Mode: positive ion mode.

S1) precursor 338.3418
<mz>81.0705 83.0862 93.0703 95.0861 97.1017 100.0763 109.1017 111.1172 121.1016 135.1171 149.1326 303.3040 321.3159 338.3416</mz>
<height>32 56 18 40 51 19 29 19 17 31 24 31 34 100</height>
<ion>"C6H9+" "C6H11+" "C7H9+" "C7H11+" "C7H13+" "C5H10NO+" "C8H13+" "C8H15+" "C9H13+" "C10H15+" "C11H17+" "C22H39+" "C22H41O+" "precursor"</ion>
-> Likely formula C22H43NO ([M+H]+, ion C22H44NO+). Eluted at 469 s.

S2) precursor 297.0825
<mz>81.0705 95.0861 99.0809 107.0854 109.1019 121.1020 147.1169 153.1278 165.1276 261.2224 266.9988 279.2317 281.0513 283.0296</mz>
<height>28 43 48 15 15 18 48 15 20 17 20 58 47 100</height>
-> Likely siloxane background ion. A better scan would help confirm this. Eluted at 476 s.

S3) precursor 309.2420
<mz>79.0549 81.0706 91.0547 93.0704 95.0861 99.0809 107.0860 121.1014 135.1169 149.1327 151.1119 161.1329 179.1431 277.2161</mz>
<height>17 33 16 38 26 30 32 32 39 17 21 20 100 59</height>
<ion>"C6H7+" "C6H9+" "C7H7+" "C7H9+" "C7H11+" "C6H11O+" "C8H11+" "C9H13+" "C10H15+" "C11H17+" "C10H15O+" "C12H17+" "C12H19O+" "C18H29O2+"</ion>
-> Probably FA 18:3;O methyl ester, C19H32O3, as [M+H]+. Eluted at 493 s.

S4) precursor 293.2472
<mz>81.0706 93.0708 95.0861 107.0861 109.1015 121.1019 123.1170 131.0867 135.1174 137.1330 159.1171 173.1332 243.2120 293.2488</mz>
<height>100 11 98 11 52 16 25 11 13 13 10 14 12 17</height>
<ion>"C6H9+" "C7H9+" "C7H11+" "C8H11+" "C8H13+" "C9H13+" "C9H15+" "C10H11+" "C10H15+" "C10H17+" "C12H15+" "" "C18H27+" "precursor"</ion>
-> Tentatively the lipid FA 18:3 methyl ester (C19H32O2, [M+H]+). Eluted at 494 s.

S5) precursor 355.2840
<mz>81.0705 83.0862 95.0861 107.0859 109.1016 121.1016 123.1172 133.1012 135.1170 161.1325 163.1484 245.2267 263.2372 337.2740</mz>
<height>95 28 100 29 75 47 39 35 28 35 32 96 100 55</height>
<ion>"C6H9+" "C6H11+" "C7H11+" "C8H11+" "C8H13+" "C9H13+" "C9H15+" "C10H13+" "C10H15+" "C12H17+" "C12H19+" "C18H29+" "C18H31O+" "C21H37O3+"</ion>
-> Likely formula C21H38O4 ([M+H]+, ion C21H39O4+). Eluted at 497 s.

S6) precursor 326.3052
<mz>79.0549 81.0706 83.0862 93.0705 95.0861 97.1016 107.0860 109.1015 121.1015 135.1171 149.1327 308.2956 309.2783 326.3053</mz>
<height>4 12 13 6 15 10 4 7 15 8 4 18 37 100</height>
<ion>"C6H7+" "C6H9+" "C6H11+" "C7H9+" "C7H11+" "C7H13+" "C8H11+" "C8H13+" "C9H13+" "C10H15+" "C11H17+" "C20H38NO+" "C20H37O2+" "precursor"</ion>
-> Tentatively the lipid NAE 18:1 (C20H39NO2, [M+H]+). Eluted at 501 s.

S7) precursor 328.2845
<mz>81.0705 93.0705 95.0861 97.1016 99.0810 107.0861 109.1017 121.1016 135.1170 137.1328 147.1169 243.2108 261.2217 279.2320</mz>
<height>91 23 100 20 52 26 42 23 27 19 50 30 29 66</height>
<ion>"C6H9+" "C7H9+" "C7H11+" "C7H13+" "C6H11O+" "C8H11+" "C8H13+" "C9H13+" "C10H15+" "C10H17+" "C11H15+" "C18H27+" "C18H29O+" "C18H31O2+"</ion>
-> Likely formula C19H34O3 ([M+NH4]+, ion C19H38NO3+). Eluted at 507 s.

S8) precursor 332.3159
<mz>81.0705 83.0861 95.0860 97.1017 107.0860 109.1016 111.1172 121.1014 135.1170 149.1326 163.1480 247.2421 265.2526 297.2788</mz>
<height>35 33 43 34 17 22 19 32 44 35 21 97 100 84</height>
<ion>"C6H9+" "C6H11+" "C7H11+" "C7H13+" "C8H11+" "C8H13+" "C8H15+" "C9H13+" "C10H15+" "C11H17+" "C12H19+" "C18H31+" "C18H33O+" "C19H37O2+"</ion>
-> Tentatively methyl 11-hydroxyoctadecanoate, CCCCCCCC(O)CCCCCCCCCC(=O)OC or a related isomer (C19H38O3, [M+NH4]+). Class: Fatty Acyls. Eluted at 512 s.
Structure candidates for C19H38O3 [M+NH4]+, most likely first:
  Methyl 12-hydroxyoctadecanoate, CCCCCCC(O)CCCCCCCCCCC(=O)OC, p=14%
  methyl 10-hydroxyoctadecanoate, CCCCCCCCC(O)CCCCCCCCC(=O)OC, p=10%
  methyl (9R)-9-hydroxyoctadecanoate, CCCCCCCCCC(O)CCCCCCCC(=O)OC, p=8%
  methyl 11-hydroxyoctadecanoate, CCCCCCCC(O)CCCCCCCCCC(=O)OC, p=7%
  methyl 13-hydroxyoctadecanoate, CCCCCC(O)CCCCCCCCCCCC(=O)OC, p=3%
  none of these, p=58%

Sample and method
Organism: Mus musculus
Instrument: Q Exactive
Study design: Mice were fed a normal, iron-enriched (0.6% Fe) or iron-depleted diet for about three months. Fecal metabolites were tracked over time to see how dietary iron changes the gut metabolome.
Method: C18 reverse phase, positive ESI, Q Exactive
Time: day 0
Material: feces
Health: healthy
Extract: methanol-water (4:1)
Treatment: iron-deficient diet
Dataset: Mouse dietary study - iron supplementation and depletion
